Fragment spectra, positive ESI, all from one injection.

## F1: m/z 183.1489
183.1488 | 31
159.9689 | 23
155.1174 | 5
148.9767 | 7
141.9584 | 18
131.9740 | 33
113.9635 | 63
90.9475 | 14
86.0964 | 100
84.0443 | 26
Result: Ion C10H19N2O+, likely [M+H]+ of C10H18N2O; structure open. Observed at 1.7 min.

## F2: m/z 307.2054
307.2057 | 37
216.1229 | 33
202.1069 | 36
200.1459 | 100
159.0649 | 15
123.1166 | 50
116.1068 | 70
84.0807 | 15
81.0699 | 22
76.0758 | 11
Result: Small ions: 123.1166 C9H15+, 116.1068 C6H14NO+, 84.0807 C5H10N+, 81.0699 C6H9+, 76.0758 C3H10NO+. No confident formula. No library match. Observed at 2.2 min.

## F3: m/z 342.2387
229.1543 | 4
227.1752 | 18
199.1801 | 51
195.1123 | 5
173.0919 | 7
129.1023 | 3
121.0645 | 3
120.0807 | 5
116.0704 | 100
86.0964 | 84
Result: [M+H]+ of C17H31N3O4; a weak lead is Ile-Ile-Pro, CCC(C)C(N)C(=O)NC(C(=O)N1CCCC1C(=O)O)C(C)CC or something close to it. Likely class: Carboxylic acids and derivatives. Estimated probability 0.52. Observed at 2.0 min.
Peak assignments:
- 227.1752 = C12H23N2O2+
- 199.1801 = C11H23N2O+
- 195.1123 = C10H15N2O2+
- 173.0919 = C7H13N2O3+
- 120.0807 = C8H10N+
- 116.0704 = C5H10NO2+
- 86.0964 = C5H12N+
Ranked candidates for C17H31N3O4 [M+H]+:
- Ile-Ile-Pro, CCC(C)C(N)C(=O)NC(C(=O)N1CCCC1C(=O)O)C(C)CC: 25%
- Ile-Leu-Pro, CCC(C)C(N)C(=O)NC(CC(C)C)C(=O)N1CCCC1C(=O)O: 8%
- Leu-Ile-Pro, CCC(C)C(NC(=O)C(N)CC(C)C)C(=O)N1CCCC1C(=O)O: 5%
- Leu-Leu-Pro, CC(C)CC(N)C(=O)NC(CC(C)C)C(=O)N1CCCC1C(=O)O: 5%
- none of these: 57%

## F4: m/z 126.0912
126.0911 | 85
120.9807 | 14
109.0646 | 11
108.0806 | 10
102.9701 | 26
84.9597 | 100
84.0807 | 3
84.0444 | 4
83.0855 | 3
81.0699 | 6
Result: Ion formula C7H12NO+; adduct and structure open. Much of the strong signal is not assigned to this ion. Observed at 1.8 min.

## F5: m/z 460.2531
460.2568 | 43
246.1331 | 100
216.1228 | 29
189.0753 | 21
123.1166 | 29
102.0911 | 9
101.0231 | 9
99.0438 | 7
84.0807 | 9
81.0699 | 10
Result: Ion C22H38NO9+, likely [M+H]+ of C22H37NO9; structure open. Estimated probability 0.87. Observed at 2.1 min.
Peak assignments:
- 460.2568 = precursor
- 246.1331 = C11H20NO5+
- 216.1228 = C10H18NO4+
- 189.0753 = C8H13O5+
- 123.1166 = C9H15+
- 102.0911 = C5H12NO+
- 101.0231 = C4H5O3+
- 99.0438 = C5H7O2+
- 84.0807 = C5H10N+
- 81.0699 = C6H9+
Ranked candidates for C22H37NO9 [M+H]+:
- COC(=O)CCC(=O)OC1CC(C)(C)N(CCOC(=O)CCC(=O)OCCO)C(C)(C)C1 (in silico): 20%
- none of these: 80%

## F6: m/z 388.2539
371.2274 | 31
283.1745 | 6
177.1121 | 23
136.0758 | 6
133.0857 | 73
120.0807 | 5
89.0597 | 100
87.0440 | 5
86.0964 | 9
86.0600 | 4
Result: [M+NH4]+ of C16H34O9, probably Octaethylene glycol, OCCOCCOCCOCCOCCOCCOCCOCCO. Likely class: Organooxygen compounds. Estimated probability 0.90. Observed at 1.9 min.
Peak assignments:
- 371.2274 = C16H35O9+ (NH3 lost)
- 283.1745 = C12H27O7+ (piece *OCCOCCOCCOCCOCCOCCO)
- 177.1121 = C8H17O4+ (piece *CCOCCOCCOCCO)
- 133.0857 = C6H13O3+ (piece *CCOCCOCCO)
- 89.0597 = C4H9O2+ (piece *CCOCCO)
- 87.0440 = C4H7O2+
Ranked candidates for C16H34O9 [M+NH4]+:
- Octaethylene glycol, OCCOCCOCCOCCOCCOCCOCCOCCO: 90%
- none of these: 10%

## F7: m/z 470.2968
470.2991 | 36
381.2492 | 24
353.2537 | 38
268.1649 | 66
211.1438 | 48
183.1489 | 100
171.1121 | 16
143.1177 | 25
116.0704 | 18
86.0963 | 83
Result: [M+H]+ of C22H39N5O6; a weak lead is CC(C)CC(NC(=O)CNC(=O)C(CC(C)C)NC(=O)C1CCCN1)C(=O)NC(C)C(=O)O or something close to it. Likely class: Polypeptides. This scan alone may not settle the call. Estimated probability 0.50. Observed at 2.2 min.
Peak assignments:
- 470.2991 = precursor
- 381.2492 = C19H33N4O4+ (C3H7NO2 lost)
- 353.2537 = C18H33N4O3+
- 268.1649 = C13H22N3O3+
- 211.1438 = C11H19N2O2+
- 183.1489 = C10H19N2O+
- 171.1121 = C8H15N2O2+
- 143.1177 = C7H15N2O+
- 116.0704 = C5H10NO2+
- 86.0963 = C5H12N+
Ranked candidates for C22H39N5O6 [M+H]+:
- CC(C)CC(NC(=O)CNC(=O)C(CC(C)C)NC(=O)C1CCCN1)C(=O)NC(C)C(=O)O: 28%
- none of these: 72%

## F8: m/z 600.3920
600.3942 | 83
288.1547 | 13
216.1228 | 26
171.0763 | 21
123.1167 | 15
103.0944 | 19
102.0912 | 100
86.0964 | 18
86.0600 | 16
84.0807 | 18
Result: Small ions: 171.0763 C7H11N2O3+, 123.1167 C9H15+, 102.0912 C5H12NO+, 86.0964 C5H12N+, 86.0600 C4H8NO+, 84.0807 C5H10N+. No confident formula. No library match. Observed at 2.0 min.

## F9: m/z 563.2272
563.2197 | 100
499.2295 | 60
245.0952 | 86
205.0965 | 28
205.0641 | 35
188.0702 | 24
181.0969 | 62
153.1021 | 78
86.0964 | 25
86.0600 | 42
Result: Small ions: 153.1021 C8H13N2O+, 86.0964 C5H12N+, 86.0600 C4H8NO+. No confident formula. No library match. Observed at 1.8 min.

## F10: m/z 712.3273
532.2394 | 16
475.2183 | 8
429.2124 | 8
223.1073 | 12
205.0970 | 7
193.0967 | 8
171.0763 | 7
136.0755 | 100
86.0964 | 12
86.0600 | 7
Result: Ion C34H46N7O10+, likely [M+H]+ of C34H45N7O10; structure open. Estimated probability 0.88. Observed at 2.3 min.
Peak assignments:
- 532.2394 = C25H34N5O8+
- 475.2183 = C23H31N4O7+
- 223.1073 = C11H15N2O3+
- 205.0970 = C11H13N2O2+
- 193.0967 = C10H13N2O2+
- 171.0763 = C7H11N2O3+
- 136.0755 = C8H10NO+
- 86.0964 = C5H12N+
- 86.0600 = C4H8NO+
Ranked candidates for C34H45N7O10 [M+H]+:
- CC(C)CC(NC(=O)C1CCC(=O)N1)C(=O)NC(CO)C(=O)NC(Cc1ccc(O)cc1)C(=O)NCC(=O)NC(Cc1ccc(O)cc1)C(N)=O (in silico): 11%
- CCC(C)C(NC(=O)C1CCC(=O)N1)C(=O)NC(CO)C(=O)NC(Cc1ccc(O)cc1)C(=O)NCC(=O)NC(Cc1ccc(O)cc1)C(N)=O (in silico): 3%
- none of these: 86%

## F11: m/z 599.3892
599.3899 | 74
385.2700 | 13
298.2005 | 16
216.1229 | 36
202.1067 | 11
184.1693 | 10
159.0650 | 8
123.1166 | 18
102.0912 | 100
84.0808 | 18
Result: Small ions: 123.1166 C9H15+, 102.0912 C5H12NO+, 84.0808 C5H10N+. Tentative formulas, best first: C31H55N2O9+ (score 0.30, explains 100%). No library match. Observed at 2.0 min.

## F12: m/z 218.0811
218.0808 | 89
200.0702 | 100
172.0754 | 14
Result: Ion C12H12NO3+, likely [M+H]+ of C12H11NO3; structure open. Estimated probability 0.87. Observed at 1.6 min.
Peak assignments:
- 218.0808 = precursor
- 200.0702 = C12H10NO2+ (H2O lost)
- 172.0754 = C11H10NO+ (CH2O2 lost)

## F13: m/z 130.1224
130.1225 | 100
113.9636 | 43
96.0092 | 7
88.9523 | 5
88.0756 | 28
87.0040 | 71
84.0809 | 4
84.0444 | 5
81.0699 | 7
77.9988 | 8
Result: Ion C7H16NO+, likely [M+H]+ of C7H15NO; structure open. Observed at 2.2 min.

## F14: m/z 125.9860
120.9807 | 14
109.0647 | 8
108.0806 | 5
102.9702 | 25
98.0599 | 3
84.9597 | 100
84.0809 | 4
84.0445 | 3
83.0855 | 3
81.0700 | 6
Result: Reads as calcium adduct ion (CaC3H4NO2+). Estimated probability 0.65. Observed at 1.9 min.

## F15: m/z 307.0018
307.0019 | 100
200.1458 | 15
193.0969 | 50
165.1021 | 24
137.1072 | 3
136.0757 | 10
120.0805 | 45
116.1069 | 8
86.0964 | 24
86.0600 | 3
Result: Ion formula C10H9ClN4NaO2S+; adduct and structure open. This ion alone may not settle the call. Much of the strong signal is not assigned to this ion. Observed at 2.4 min.

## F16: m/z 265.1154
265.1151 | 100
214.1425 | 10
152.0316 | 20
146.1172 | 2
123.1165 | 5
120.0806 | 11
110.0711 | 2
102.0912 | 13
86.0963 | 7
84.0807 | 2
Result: Best ion formula, uncertain: C11H18N2NaO4+. This scan alone may not settle the call. Estimated probability 0.79. Observed at 1.9 min.
Peak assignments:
- 265.1151 = precursor
- 152.0316 = C5H7NNaO3+
- 146.1172 = C7H16NO2+
- 123.1165 = C9H15+
- 120.0806 = C8H10N+
- 102.0912 = C5H12NO+
- 86.0963 = C5H12N+
- 84.0807 = C5H10N+
Ranked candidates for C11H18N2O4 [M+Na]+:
- Pyroglutamylleucine, CC(C)CC(NC(=O)C1CCC(=O)N1)C(=O)O: 10%
- none of these: 90%

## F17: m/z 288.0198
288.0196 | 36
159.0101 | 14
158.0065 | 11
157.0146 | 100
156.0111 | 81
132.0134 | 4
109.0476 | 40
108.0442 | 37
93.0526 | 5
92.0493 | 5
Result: [M+H]+ of C10H10ClN3O3S, probably Cc1onc(NS(=O)(=O)c2ccc(N)cc2)c1Cl. Estimated probability 0.73. Observed at 2.3 min.
Peak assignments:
- 288.0196 = precursor
- 159.0101 = C6H7O3S+
- 156.0111 = C6H6NO2S+ (piece *S(=O)(=O)c1ccc(N)cc1)
- 108.0442 = C6H6NO+
- 92.0493 = C6H6N+ (piece *c1ccc(N)cc1)
Ranked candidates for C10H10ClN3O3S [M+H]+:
- Cc1onc(NS(=O)(=O)c2ccc(N)cc2)c1Cl: 73%
- none of these: 27%

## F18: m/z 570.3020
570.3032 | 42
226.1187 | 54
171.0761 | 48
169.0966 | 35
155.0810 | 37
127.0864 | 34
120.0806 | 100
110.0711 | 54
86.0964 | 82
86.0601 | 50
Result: Small ions: 171.0761 C7H11N2O3+, 127.0864 C6H11N2O+, 120.0806 C8H10N+, 110.0711 C5H8N3+, 86.0964 C5H12N+, 86.0601 C4H8NO+. No confident formula. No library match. Observed at 2.2 min.

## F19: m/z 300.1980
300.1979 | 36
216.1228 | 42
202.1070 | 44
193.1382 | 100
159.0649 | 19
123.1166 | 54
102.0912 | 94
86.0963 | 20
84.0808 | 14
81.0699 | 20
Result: Small ions: 123.1166 C9H15+, 102.0912 C5H12NO+, 86.0963 C5H12N+, 84.0808 C5H10N+, 81.0699 C6H9+. No confident formula. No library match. Observed at 2.1 min.

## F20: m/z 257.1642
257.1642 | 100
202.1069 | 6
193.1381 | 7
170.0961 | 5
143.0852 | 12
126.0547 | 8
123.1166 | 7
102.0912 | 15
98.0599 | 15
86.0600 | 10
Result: Best ion formula, uncertain: C16H21N2O+. This ion alone may not settle the call. Estimated probability 0.72. Observed at 2.1 min.
Peak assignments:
- 257.1642 = precursor
- 170.0961 = C12H12N+ (C4H9NO lost)
- 143.0852 = C11H11+
- 123.1166 = C9H15+
- 102.0912 = C5H12NO+
- 98.0599 = C5H8NO+
- 86.0600 = C4H8NO+

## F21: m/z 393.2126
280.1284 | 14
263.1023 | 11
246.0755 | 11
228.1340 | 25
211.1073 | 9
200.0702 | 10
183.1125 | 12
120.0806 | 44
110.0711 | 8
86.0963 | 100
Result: [M+H]+ of C19H28N4O5; a weak lead is Leu-Asn-Phe, CC(C)CC(N)C(=O)NC(CC(N)=O)C(=O)NC(Cc1ccccc1)C(=O)O or something close to it. Likely class: Polypeptides. Estimated probability 0.52. Observed at 2.2 min.
Peak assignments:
- 280.1284 = C13H18N3O4+
- 263.1023 = C13H15N2O4+
- 246.0755 = C13H12NO4+
- 228.1340 = C10H18N3O3+
- 211.1073 = C10H15N2O3+
- 200.0702 = C12H10NO2+
- 183.1125 = C9H15N2O2+
- 120.0806 = C8H10N+
- 110.0711 = C5H8N3+
- 86.0963 = C5H12N+
Ranked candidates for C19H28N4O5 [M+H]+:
- Leu-Asn-Phe, CC(C)CC(N)C(=O)NC(CC(N)=O)C(=O)NC(Cc1ccccc1)C(=O)O: 30%
- Ile-Asn-Phe, CCC(C)C(N)C(=O)NC(CC(N)=O)C(=O)NC(Cc1ccccc1)C(=O)O: 10%
- none of these: 60%

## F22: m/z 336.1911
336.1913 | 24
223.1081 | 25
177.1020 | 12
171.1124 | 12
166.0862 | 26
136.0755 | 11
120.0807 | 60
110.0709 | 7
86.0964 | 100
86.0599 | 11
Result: [M+H]+ of C17H25N3O4; a weak lead is Ile-Gly-Phe, CCC(C)C(N)C(=O)NCC(=O)NC(Cc1ccccc1)C(=O)O or something close to it. Likely class: Polypeptides. Estimated probability 0.57. Observed at 2.2 min.
Peak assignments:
- 336.1913 = precursor
- 223.1081 = C11H15N2O3+
- 177.1020 = C10H13N2O+
- 171.1124 = C8H15N2O2+
- 166.0862 = C9H12NO2+
- 136.0755 = C8H10NO+
- 120.0807 = C8H10N+
- 110.0709 = C5H8N3+
- 86.0964 = C5H12N+
- 86.0599 = C4H8NO+
Ranked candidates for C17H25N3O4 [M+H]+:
- Ile-Gly-Phe, CCC(C)C(N)C(=O)NCC(=O)NC(Cc1ccccc1)C(=O)O: 57%
- Leu-Gly-Phe, CC(C)CC(N)C(=O)NCC(=O)NC(Cc1ccccc1)C(=O)O: 15%
- none of these: 28%

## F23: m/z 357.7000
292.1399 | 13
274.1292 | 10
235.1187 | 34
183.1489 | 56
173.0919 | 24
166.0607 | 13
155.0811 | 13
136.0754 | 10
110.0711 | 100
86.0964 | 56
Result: Small ions: 110.0711 C5H8N3+, 86.0964 C5H12N+. No confident formula. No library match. Observed at 1.6 min.

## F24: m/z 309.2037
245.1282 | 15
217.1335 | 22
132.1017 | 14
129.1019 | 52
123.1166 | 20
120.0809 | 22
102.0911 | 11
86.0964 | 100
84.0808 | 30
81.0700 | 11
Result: Small ions: 132.1017 C6H14NO2+, 123.1166 C9H15+, 120.0809 C8H10N+, 102.0911 C5H12NO+, 86.0964 C5H12N+, 84.0808 C5H10N+, 81.0700 C6H9+. No confident formula. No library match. Observed at 2.4 min.

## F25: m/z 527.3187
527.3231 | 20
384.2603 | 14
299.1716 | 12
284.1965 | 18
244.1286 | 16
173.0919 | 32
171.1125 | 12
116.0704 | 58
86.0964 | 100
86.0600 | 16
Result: Best ion formula, uncertain: C24H43N6O7+. Estimated probability 0.56. Observed at 2.1 min.
Peak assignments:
- 527.3231 = precursor
- 384.2603 = C18H34N5O4+
- 299.1716 = C13H23N4O4+
- 284.1965 = C14H26N3O3+
- 244.1286 = C10H18N3O4+
- 173.0919 = C7H13N2O3+
- 171.1125 = C8H15N2O2+
- 116.0704 = C5H10NO2+
- 86.0964 = C5H12N+
- 86.0600 = C4H8NO+

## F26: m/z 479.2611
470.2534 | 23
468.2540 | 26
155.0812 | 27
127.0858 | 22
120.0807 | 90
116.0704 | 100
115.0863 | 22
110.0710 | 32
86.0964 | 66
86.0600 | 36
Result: Small ions: 155.0812 C7H11N2O2+, 120.0807 C8H10N+, 116.0704 C5H10NO2+, 115.0863 C5H11N2O+, 110.0710 C5H8N3+, 86.0964 C5H12N+, 86.0600 C4H8NO+. No confident formula. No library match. Observed at 2.1 min.

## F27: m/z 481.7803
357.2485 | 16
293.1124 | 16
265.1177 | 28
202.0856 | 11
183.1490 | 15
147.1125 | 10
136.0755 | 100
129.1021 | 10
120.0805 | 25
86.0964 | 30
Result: Small ions: 147.1125 C6H15N2O2+, 136.0755 C8H10NO+, 129.1021 C6H13N2O+, 120.0805 C8H10N+, 86.0964 C5H12N+. No confident formula. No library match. Observed at 2.3 min.

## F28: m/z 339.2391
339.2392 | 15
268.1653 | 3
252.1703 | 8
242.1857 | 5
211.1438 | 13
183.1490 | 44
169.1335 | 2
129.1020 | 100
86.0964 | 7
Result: Tentative formulas, best first: C17H31N4O3+ (score 0.71, explains 100%). The first would be C17H30N4O3 as [M+H]+. If C17H31N4O3+: fragment formulas: 252.1703 C13H22N3O2+, 242.1857 C12H24N3O2+, 211.1438 C11H19N2O2+, 183.1490 C10H19N2O+, 129.1020 C6H13N2O+, 86.0964 C5H12N+. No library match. Observed at 1.8 min.

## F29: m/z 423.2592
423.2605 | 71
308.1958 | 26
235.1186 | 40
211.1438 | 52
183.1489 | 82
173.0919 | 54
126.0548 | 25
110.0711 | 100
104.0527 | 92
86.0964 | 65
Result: Ion C21H35N4O5+, likely [M+H]+ of C21H34N4O5; structure open. Likely class: Polypeptides. Estimated probability 0.83. Observed at 2.0 min.
Peak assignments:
- 423.2605 = precursor
- 308.1958 = C16H26N3O3+
- 235.1186 = C11H15N4O2+
- 211.1438 = C11H19N2O2+
- 183.1489 = C10H19N2O+
- 173.0919 = C7H13N2O3+
- 126.0548 = C6H8NO2+
- 110.0711 = C5H8N3+
- 86.0964 = C5H12N+
Ranked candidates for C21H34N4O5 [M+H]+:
- CC(C)CC(NC(=O)C1CCCN1C(=O)C1CCCN1)C(=O)N1CCCC1C(=O)O: 10%
- CCC(C)C(NC(=O)C1CCCN1C(=O)C1CCCN1)C(=O)N1CCCC1C(=O)O (in silico): 7%
- none of these: 83%

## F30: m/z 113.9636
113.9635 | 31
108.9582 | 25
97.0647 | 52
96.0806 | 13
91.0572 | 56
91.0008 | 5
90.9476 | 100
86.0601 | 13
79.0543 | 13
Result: No confident formula. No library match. Observed at 1.8 min.

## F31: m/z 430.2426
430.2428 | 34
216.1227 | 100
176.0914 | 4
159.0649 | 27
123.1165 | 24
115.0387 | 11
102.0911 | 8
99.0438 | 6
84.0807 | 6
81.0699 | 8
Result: [M+H]+ of C21H35NO8, probably COC(=O)CCC(=O)OCCN1C(C)(C)CC(OC(=O)CCC(=O)OC)CC1(C)C. Likely class: Carboxylic acids and derivatives. Estimated probability 0.78. Observed at 2.4 min.
Peak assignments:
- 430.2428 = precursor
- 216.1227 = C10H18NO4+
- 176.0914 = C7H14NO4+
- 159.0649 = C7H11O4+ (piece *CCOC(=O)CCC(=O)OC)
- 123.1165 = C9H15+
- 115.0387 = C5H7O3+ (piece *C(=O)CCC(=O)OC)
- 102.0911 = C5H12NO+
- 99.0438 = C5H7O2+
- 84.0807 = C5H10N+ tetrahydropyridinium (piperidine type)
- 81.0699 = C6H9+
Ranked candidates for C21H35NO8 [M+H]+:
- COC(=O)CCC(=O)OCCN1C(C)(C)CC(OC(=O)CCC(=O)OC)CC1(C)C: 78%
- none of these: 22%

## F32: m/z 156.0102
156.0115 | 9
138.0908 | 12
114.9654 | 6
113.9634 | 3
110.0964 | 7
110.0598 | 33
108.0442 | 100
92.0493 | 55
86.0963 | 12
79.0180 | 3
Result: Ion C6H6NO2S+, likely [M+H]+ of C6H5NO2S; structure open. Estimated probability 0.83. Observed at 2.3 min.
Peak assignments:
- 156.0115 = precursor
- 108.0442 = C6H6NO+ (OS lost)
- 92.0493 = C6H6N+ (O2S lost)

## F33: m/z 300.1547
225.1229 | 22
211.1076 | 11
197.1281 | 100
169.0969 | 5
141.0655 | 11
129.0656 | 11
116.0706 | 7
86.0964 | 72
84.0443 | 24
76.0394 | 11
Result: Ion C13H22N3O5+, likely [M+H]+ of C13H21N3O5; structure open. Estimated probability 0.78. Observed at 1.6 min.
Peak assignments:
- 225.1229 = C11H17N2O3+ (C2H5NO2 lost)
- 211.1076 = C10H15N2O3+ (C3H7NO2 lost)
- 197.1281 = C10H17N2O2+
- 169.0969 = C8H13N2O2+
- 141.0655 = C6H9N2O2+
- 129.0656 = C5H9N2O2+
- 116.0706 = C5H10NO2+
- 86.0964 = C5H12N+
- 84.0443 = C4H6NO+
- 76.0394 = C2H6NO2+

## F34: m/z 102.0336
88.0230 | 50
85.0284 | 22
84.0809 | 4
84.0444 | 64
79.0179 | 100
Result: No confident formula. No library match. Observed at 2.4 min.

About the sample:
Organism: Homo sapiens
Acquired on: Q Exactive
Run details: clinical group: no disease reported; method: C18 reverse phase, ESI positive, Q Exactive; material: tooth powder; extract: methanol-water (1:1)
Dataset: phase2 1000 teeth
Tags: Teeth, Stains
